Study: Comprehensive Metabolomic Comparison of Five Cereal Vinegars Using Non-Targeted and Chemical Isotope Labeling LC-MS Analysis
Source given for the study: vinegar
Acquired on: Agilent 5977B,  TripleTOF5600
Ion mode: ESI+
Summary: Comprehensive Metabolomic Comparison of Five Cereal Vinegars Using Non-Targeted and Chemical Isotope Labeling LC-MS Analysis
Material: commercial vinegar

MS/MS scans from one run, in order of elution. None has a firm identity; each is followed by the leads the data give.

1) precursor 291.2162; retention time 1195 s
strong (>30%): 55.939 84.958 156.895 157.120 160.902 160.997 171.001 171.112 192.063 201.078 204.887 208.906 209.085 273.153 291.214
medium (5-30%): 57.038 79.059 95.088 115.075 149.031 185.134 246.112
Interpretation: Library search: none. No confident formula.

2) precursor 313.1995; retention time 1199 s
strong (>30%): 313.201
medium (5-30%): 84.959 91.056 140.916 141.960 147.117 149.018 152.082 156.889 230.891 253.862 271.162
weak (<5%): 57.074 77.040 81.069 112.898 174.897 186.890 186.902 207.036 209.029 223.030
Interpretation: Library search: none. No confident formula. Fragments with one fitting formula: 152.082 C7H10N3O+, 147.117 C11H15+, 77.040 C6H5+.

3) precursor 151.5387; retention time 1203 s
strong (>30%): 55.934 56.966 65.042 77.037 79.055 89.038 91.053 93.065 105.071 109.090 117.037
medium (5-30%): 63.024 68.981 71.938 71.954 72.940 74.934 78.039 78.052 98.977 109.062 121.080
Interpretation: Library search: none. No confident formula.
